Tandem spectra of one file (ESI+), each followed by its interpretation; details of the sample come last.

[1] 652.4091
115.0720 5
129.1061 7
131.0691 11 C6H11O3+
133.0855 100 C6H13O3+
134.0916 9
175.0957 13 C8H15O4+
177.1106 63 C8H17O4+
178.1142 11
189.0766 5 C8H13O5+
219.1242 5
221.1367 14 C10H21O5+
223.1519 5 C10H23O5+
251.0983 5
265.1630 11 C12H25O6+
266.1678 4
309.1868 14
353.2107 6 C23H29O3+
357.1831 4 C25H25O2+
503.3061 4 C22H47O12+
533.3498 4
547.3175 7
602.0297 4
622.0139 5
635.3826 22 C28H59O15+
636.3874 9
637.3843 7
652.4079 19 C28H62NO15+ precursor
Call: Tentatively HO-PEG14-OH, OCCOCCOCCOCCOCCOCCOCCOCCOCCOCCOCCOCCOCCOCCO (C28H58O15, [M+NH4]+). Likely class: Organooxygen compounds. Estimated probability 0.50. Elutes at 4.0 min.
Structure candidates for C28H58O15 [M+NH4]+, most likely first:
HO-PEG14-OH, OCCOCCOCCOCCOCCOCCOCCOCCOCCOCCOCCOCCOCCOCCO 0.50
not listed 0.50

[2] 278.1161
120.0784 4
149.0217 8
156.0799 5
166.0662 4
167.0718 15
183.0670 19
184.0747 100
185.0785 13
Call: Formula candidates: C10H20N3O4S+ (73% of fragment height). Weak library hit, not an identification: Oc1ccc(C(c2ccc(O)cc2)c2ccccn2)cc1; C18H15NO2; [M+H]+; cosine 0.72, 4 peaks. Elutes at 3.0 min.

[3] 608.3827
112.0880 6
120.0796 9
129.1070 6
131.0660 10
133.0857 100 C6H13O3+ (piece *CCOCCOCCO)
159.0934 6
177.1103 34 C8H17O4+ (piece *CCOCCOCCOCCO)
178.1139 10
199.1082 6
215.1367 7
221.1360 15 C10H21O5+ (piece *CCOCCOCCOCCOCCO)
279.1699 7
301.1062 7 C17H17O5+
321.2054 6 C19H29O4+
326.1405 7
332.1254 6
353.2140 11
372.2283 10
373.2087 6 C15H33O10+
426.1810 7
503.2948 7
513.6533 6
563.1581 6
569.3641 7
574.7364 6
591.3607 7 C26H55O14+
592.3588 9
608.3815 10 C26H58NO14+ precursor
Call: [M+NH4]+ of C26H54O14, probably HO-PEG13-OH, OCCOCCOCCOCCOCCOCCOCCOCCOCCOCCOCCOCCOCCO. Likely class: Organooxygen compounds. Estimated probability 0.85. Elutes at 3.9 min.
Structure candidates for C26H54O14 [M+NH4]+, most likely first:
HO-PEG13-OH, OCCOCCOCCOCCOCCOCCOCCOCCOCCOCCOCCOCCOCCO 0.85
not listed 0.15

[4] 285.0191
92.0497 21 C6H6N+ (piece *c1ccc(N)cc1)
93.0560 4
108.0440 99 C6H6NO+
109.0474 6
130.0156 18 C4H5ClN3+ (piece *Nc1ccc(Cl)nn1)
132.0118 5 C4H6NO2S+
156.0112 100 C6H6NO2S+ (piece *S(=O)(=O)c1ccc(N)cc1)
157.0131 8
185.0770 4
Call: [M+H]+ of C10H9ClN4O2S, probably Sulfachloropyridazine, Nc1ccc(S(=O)(=O)Nc2ccc(Cl)nn2)cc1. Likely class: Benzene and substituted derivatives. Estimated probability 0.75. Elutes at 3.3 min.
Structure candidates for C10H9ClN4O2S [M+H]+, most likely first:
Sulfachloropyridazine, Nc1ccc(S(=O)(=O)Nc2ccc(Cl)nn2)cc1 0.75
Sulfaclozine, Nc1ccc(S(=O)(=O)Nc2cncc(Cl)n2)cc1 0.04
not listed 0.21

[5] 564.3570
110.0717 8
113.0645 6
117.0881 12
120.0809 9
129.0999 28
131.0724 11
133.0854 100 C6H13O3+ (piece *CCOCCOCCO)
134.0874 12
138.0556 7
144.0636 9
155.0826 9
159.0775 8
173.0947 6 C12H13O+
175.0959 10 C8H15O4+
177.1097 70
178.1150 13
184.1530 8
221.1382 31 C10H21O5+ (piece *CCOCCOCCOCCOCCO)
239.1449 6
242.1897 7 C17H24N+
265.1651 12 C12H25O6+ (piece *CCOCCOCCOCCOCCOCCO)
309.2491 6
397.2455 9
415.2526 6 C18H39O10+ (piece *OCCOCCOCCOCCOCCOCCOCCOCCOCCO)
503.2988 8
547.3281 26 C24H51O13+
548.3390 14
564.3626 10 C24H54NO13+ precursor
Call: [M+NH4]+ of C24H50O13, probably dodecaethylene glycol, OCCOCCOCCOCCOCCOCCOCCOCCOCCOCCOCCOCCO. Likely class: Organooxygen compounds. Estimated probability 0.81. Elutes at 3.8 min.
Structure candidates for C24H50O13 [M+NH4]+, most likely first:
dodecaethylene glycol, OCCOCCOCCOCCOCCOCCOCCOCCOCCOCCOCCOCCO 0.81
not listed 0.19

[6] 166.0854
91.0538 9 C7H7+
102.0447 7
103.0538 92 C8H7+
104.0563 12
118.0643 6 C8H8N+
119.0736 7
120.0804 100 C8H10N+
121.0821 9
Call: Tentatively Phenylalanine, NC(Cc1ccccc1)C(=O)O (C9H11NO2, [M+H]+). Estimated probability 0.66. Elutes at 0.6 min.
Structure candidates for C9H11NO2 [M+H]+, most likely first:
Phenylalanine, NC(Cc1ccccc1)C(=O)O 0.66
not listed 0.34

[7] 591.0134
86.0964 5 C5H12N+
108.0466 7 C3H10NOS+
125.1015 5
129.1019 9 C6H13N2O+
156.0100 8
168.1072 5
173.0920 5
175.1168 5
181.0585 5
201.1223 5
213.1558 5
235.1113 8
240.1334 5
245.1177 5
256.1292 5
267.9951 5
281.1520 5 C15H17N6+
285.0154 6
307.0013 100
308.0004 20
308.9977 40
309.9957 8
325.0154 7
335.1657 7
385.4731 5
423.7755 6
558.6387 5
585.6816 5
Call: Composition C20H18Cl2N8NaO4S2+; not identified further. A better scan would help confirm this. Estimated probability 0.94. Elutes at 3.4 min.

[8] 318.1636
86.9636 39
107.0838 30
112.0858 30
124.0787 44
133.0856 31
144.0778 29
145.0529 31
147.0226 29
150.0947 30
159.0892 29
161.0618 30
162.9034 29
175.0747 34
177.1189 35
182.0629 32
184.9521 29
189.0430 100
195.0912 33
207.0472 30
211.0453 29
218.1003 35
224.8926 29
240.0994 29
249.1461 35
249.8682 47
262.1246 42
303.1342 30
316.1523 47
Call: Tentative composition C13H24N3O6+. This spectrum alone may not be enough to confirm it. Elutes at 3.9 min.

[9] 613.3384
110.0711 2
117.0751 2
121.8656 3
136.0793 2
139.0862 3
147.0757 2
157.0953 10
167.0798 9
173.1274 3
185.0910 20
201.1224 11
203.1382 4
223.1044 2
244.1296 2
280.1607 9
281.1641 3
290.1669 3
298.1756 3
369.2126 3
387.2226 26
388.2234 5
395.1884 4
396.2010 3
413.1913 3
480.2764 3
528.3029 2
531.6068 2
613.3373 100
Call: Composition C26H54NaO14+; not identified further. This ion alone may not settle the call. Elutes at 4.0 min.

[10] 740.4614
89.0595 6 C4H9O2+
110.0706 9
117.0906 8 C6H13O2+
120.0787 8
129.1032 4
131.0699 5 C6H11O3+
133.0852 100 C6H13O3+
134.0900 5
136.0728 4
161.1184 5
175.0932 12
177.1110 91 C8H17O4+
178.1142 7
186.0867 4
219.1244 6
221.1374 29 C10H21O5+
222.1364 5
249.0867 4
260.9001 5
265.1629 9 C12H25O6+
283.1730 6 C12H27O7+
309.1865 8 C21H25O2+
445.2204 5
485.2966 8
723.4351 20 C32H67O17+
724.4377 13
740.4619 15 C32H70NO17+ precursor
Call: Likely HO-PEG16-OH, OCCOCCOCCOCCOCCOCCOCCOCCOCCOCCOCCOCCOCCOCCOCCOCCO or a close isomer (C32H66O17, [M+NH4]+). Estimated probability 0.71. Elutes at 4.3 min.
Structure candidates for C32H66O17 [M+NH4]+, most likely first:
HO-PEG16-OH, OCCOCCOCCOCCOCCOCCOCCOCCOCCOCCOCCOCCOCCOCCOCCOCCO 0.46
CCOC(O)COCCOCCOCCOCCOCCOCCOCCOCCOCCOCCOCCOCCOCCOCCO 0.05
not listed 0.49

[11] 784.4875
117.0917 8 C6H13O2+
129.1030 8
131.0710 10 C6H11O3+
133.0854 100 C6H13O3+
161.1139 7
175.0959 16 C8H15O4+
177.1099 71 C8H17O4+
187.0679 11
199.1117 8 C14H15O+
199.1475 8 C15H19+
219.1195 8
221.1388 20 C10H21O5+
223.1507 6
228.1325 7
265.1645 13 C12H25O6+
272.1305 6 C9H22NO8+
298.1132 5 C10H20NO9+
309.1876 10 C14H29O7+
353.2144 7 C16H33O8+
471.1210 6
485.2881 14
557.9016 6
672.4280 6
683.3792 6
767.4569 36 C34H71O18+
768.4620 10
769.4568 7
784.4882 28 C34H74NO18+ precursor
Call: [M+NH4]+ of C34H70O18; a weak lead is HO-PEG17-OH, OCCOCCOCCOCCOCCOCCOCCOCCOCCOCCOCCOCCOCCOCCOCCOCCOCCO or something close to it. Likely class: Organooxygen compounds. Estimated probability 0.70. Elutes at 4.4 min.
Structure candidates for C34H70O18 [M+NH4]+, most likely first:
HO-PEG17-OH, OCCOCCOCCOCCOCCOCCOCCOCCOCCOCCOCCOCCOCCOCCOCCOCCOCCO 0.33
not listed 0.67

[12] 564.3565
102.0555 9
129.0995 11
131.0730 14
133.0852 100 C6H13O3+ (piece *CCOCCOCCO)
134.0875 11
175.0964 11 C8H15O4+
177.1106 75 C8H17O4+ (piece *CCOCCOCCOCCO)
178.1171 13
179.1274 12 C8H19O4+ (piece *CCOCCOCCOCCO)
185.1276 13
187.1023 12
201.1301 11
204.1720 9
221.1369 12 C10H21O5+ (piece *CCOCCOCCOCCOCCO)
265.1589 13 C19H21O+
279.1335 9
308.1631 10 C20H22NO2+
327.1953 9
328.2009 9
340.1738 9
353.2174 11
354.2144 10
398.0592 9
441.2617 9
458.1815 10
515.2677 13
547.3333 28 C24H51O13+
548.3315 9
Call: [M+NH4]+ of C24H50O13, probably dodecaethylene glycol, OCCOCCOCCOCCOCCOCCOCCOCCOCCOCCOCCOCCO. Likely class: Organooxygen compounds. Estimated probability 0.81. Elutes at 3.8 min.
Structure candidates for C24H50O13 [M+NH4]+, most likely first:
dodecaethylene glycol, OCCOCCOCCOCCOCCOCCOCCOCCOCCOCCOCCOCCO 0.81
not listed 0.19

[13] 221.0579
97.9664 7
107.0601 42 C6H7N2+
108.0675 41
113.9687 8
116.0477 10 C8H6N+
133.0623 7
134.0721 8 C7H8N3+
138.0157 7
141.9549 7
143.0678 7
149.0202 12
156.0756 7
158.0732 8
159.0797 12
159.9962 7
160.0857 13 C9H10N3+
169.0624 8
182.0386 7
185.0809 70 C10H9N4+
185.9373 7
186.0621 11
186.0878 100
187.0898 23
189.9267 7
196.9290 8
207.0304 9
213.0831 8
221.0565 62 C10H10ClN4+ precursor
Call: C10H10ClN4+; most likely C10H9ClN4 as [M+H]+. No structure assigned. Estimated probability 0.76. Elutes at 0.5 min.
Structure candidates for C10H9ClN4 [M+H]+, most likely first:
4-N-(6-chloropyridazin-3-yl)benzene-1,4-diamine, Nc1ccc(Nc2ccc(Cl)nn2)cc1 0.22
not listed 0.78

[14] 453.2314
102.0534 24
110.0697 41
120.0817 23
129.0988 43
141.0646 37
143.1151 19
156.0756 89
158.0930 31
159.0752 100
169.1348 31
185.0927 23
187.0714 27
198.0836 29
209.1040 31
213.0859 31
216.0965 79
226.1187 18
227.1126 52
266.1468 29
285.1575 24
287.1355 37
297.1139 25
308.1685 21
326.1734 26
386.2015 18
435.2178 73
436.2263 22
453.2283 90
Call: Precursor loses H2O to 435.2178. Small ions: 102.0534 C4H8NO2+. Elutes at 3.1 min.

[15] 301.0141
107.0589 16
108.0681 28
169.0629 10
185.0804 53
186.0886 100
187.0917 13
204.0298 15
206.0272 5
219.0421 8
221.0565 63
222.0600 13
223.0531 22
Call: Precursor loses SO3 to 221.0565. Formula candidates: C10H10ClN4O3S+ (77% of fragment height). Elutes at 0.6 min.

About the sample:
Source: Homo sapiens
Instrument: maXis
Method: aqueous extract, maXis
Material: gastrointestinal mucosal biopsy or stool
Title: Human dataset
